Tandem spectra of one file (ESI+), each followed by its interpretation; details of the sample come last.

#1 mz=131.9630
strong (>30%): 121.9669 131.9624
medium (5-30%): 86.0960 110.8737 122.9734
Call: Likely inorganic or metal-containing ion. This scan alone may not settle the call. Eluted at 560 s.

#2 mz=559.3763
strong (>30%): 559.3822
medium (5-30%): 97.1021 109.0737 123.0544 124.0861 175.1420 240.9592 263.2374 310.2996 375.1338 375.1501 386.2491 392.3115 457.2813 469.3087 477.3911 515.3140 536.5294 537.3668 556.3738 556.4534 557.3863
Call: Low-mass fragments fit 124.0861 C6H10N3+. Eluted at 556 s.

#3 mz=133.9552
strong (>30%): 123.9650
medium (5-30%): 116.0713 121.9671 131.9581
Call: Likely inorganic or metal-containing ion. Eluted at 602 s.

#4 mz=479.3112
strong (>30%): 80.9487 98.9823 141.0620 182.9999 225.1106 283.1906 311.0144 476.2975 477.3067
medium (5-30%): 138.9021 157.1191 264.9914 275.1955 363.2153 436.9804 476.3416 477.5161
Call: Tentative composition C24H48O7P+. This scan alone may not settle the call. Eluted at 586 s.

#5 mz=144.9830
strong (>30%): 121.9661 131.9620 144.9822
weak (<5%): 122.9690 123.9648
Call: Likely inorganic or metal-containing ion. Eluted at 591 s.

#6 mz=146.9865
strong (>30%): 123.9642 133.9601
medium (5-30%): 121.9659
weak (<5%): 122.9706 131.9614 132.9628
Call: Likely inorganic or metal-containing ion. Eluted at 608 s.

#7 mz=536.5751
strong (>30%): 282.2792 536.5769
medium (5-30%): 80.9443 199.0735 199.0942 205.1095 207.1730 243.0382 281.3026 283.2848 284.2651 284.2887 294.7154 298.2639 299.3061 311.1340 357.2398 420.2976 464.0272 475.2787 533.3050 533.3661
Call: Tentative composition C36H74NO+. Eluted at 572 s.

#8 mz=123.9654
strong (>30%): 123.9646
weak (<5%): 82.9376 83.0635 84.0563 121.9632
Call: Likely inorganic or metal-containing ion. This scan alone may not settle the call. Eluted at 601 s.

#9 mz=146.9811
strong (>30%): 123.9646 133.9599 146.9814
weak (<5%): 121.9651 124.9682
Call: Likely inorganic or metal-containing ion. Eluted at 555 s.

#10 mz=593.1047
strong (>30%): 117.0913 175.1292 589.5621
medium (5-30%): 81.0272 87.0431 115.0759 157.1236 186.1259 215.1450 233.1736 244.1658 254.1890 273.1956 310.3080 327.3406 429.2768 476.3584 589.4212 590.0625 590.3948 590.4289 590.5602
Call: Low-mass fragments fit 117.0913 C6H13O2+, 115.0759 C6H11O2+, 87.0431 C4H7O2+. Eluted at 551 s.

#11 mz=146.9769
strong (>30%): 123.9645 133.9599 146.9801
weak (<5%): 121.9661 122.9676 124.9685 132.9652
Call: Likely inorganic or metal-containing ion. Eluted at 604 s.

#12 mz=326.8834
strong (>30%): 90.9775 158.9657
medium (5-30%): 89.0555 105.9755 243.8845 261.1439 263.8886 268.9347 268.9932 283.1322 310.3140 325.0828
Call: Likely inorganic or metal-containing ion. Eluted at 618 s.

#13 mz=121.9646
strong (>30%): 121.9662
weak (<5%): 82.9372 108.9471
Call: Likely inorganic or metal-containing ion. This scan alone may not settle the call. Eluted at 615 s.

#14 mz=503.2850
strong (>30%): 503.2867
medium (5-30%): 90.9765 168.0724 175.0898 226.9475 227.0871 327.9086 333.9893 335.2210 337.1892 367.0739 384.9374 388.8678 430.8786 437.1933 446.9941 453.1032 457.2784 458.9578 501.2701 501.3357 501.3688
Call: Losses from the precursor: CH2O2 to 457.2784. Eluted at 610 s.

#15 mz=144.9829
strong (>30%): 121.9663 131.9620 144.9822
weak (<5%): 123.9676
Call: Likely inorganic or metal-containing ion. Eluted at 556 s.

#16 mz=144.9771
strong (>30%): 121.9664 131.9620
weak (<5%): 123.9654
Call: Likely inorganic or metal-containing ion. Eluted at 623 s.

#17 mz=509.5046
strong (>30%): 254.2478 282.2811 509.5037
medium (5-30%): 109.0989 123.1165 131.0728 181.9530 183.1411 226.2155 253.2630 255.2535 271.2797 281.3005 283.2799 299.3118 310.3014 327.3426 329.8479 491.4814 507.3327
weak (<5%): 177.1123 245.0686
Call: Tentative composition C32H65N2O2+. Eluted at 583 s.

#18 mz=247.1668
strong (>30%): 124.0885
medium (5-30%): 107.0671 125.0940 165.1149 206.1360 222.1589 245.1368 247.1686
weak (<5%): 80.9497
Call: Composition C12H19N6+; not identified further. This scan alone may not settle the call. Some main peaks are unassigned, so the spectrum may be mixed. Eluted at 578 s.

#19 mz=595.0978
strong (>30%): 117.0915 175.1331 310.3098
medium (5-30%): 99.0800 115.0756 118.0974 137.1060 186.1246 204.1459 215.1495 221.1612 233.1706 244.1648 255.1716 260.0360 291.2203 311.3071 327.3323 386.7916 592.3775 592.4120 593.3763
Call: Low-mass fragments fit 117.0915 C6H13O2+, 115.0756 C6H11O2+. Eluted at 549 s.

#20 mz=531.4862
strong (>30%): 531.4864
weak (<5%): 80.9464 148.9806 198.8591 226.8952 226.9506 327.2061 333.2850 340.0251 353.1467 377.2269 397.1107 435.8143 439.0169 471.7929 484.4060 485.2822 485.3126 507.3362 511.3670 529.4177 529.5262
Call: Composition C32H64N2NaO2+; not identified further. Another ion of the same compound would help confirm this. Eluted at 583 s.

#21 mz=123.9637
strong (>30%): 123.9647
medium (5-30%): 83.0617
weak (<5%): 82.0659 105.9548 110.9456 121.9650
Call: Likely inorganic or metal-containing ion. This scan alone may not settle the call. Eluted at 598 s.

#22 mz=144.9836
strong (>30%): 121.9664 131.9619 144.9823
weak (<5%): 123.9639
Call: Tentative composition C5H2N2NaS+. This scan alone may not settle the call. Some main peaks are unassigned, so the spectrum may be mixed. Eluted at 624 s.

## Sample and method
Organism or sample type: Homo sapiens
Acquired on: maXis impact HD
Run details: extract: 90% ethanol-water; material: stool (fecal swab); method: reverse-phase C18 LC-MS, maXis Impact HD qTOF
Dataset: American Gut Phase 1 - Metabolomics
Tags: human, stool, fecal, metabolome
Repository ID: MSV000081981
